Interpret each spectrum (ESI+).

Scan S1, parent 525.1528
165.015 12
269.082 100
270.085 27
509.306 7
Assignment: Best ion formula, uncertain: C31H25O8+. Retention 17.5 min.
Annotated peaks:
269.082 C16H13O4+
Structure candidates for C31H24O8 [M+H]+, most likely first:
emodin-physcion bianthrone, COc1cc(O)c2c(c1)C(C1c3cc(C)cc(O)c3C(=O)c3c(O)cc(O)cc31)c1cc(C)cc(O)c1C2=O (0.37)
not listed (0.63)

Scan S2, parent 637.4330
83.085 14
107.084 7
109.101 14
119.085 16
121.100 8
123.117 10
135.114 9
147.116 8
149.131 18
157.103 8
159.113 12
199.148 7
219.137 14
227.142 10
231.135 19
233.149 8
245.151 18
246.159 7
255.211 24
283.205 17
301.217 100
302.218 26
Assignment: Best ion formula, uncertain: C36H61O9+. This scan alone may not settle the call. Retention 14.9 min.
Annotated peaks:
301.217 C20H29O2+
283.205 C20H27O+
255.211 C19H27+
245.151 C16H21O2+
231.135 C15H19O2+
227.142 C16H19O+
219.137 C14H19O2+
199.148 C15H19+
157.103 C12H13+
149.131 C11H17+
147.116 C11H15+
123.117 C9H15+
121.100 C9H13+
119.085 C9H11+
109.101 C8H13+
107.084 C8H11+
83.085 C6H11+

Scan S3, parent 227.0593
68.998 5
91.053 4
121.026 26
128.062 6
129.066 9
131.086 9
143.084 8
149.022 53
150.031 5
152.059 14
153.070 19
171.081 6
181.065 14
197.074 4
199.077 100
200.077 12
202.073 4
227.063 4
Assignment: Likely calcium adduct ion: CaC9H15O4+. Retention 16.5 min.

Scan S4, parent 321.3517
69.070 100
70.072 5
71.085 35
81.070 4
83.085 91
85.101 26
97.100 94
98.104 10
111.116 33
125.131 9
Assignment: Best ion formula, uncertain: C23H45+. Retention 23.1 min.
Annotated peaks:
125.131 C9H17+
111.116 C8H15+
97.100 C7H13+
85.101 C6H13+
83.085 C6H11+
81.070 C6H9+
71.085 C5H11+
69.070 C5H9+

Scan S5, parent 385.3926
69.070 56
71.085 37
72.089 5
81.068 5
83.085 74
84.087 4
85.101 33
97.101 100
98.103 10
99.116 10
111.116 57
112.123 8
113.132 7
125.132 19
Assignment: Best ion formula, uncertain: C25H54P+. Retention 24.7 min.

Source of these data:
Species: Eremophila annosocaulis
Instrument: micrOTOF-Q II
Phylogenetic clade: h12
Setting: eremean
Material: leaf extract
Project: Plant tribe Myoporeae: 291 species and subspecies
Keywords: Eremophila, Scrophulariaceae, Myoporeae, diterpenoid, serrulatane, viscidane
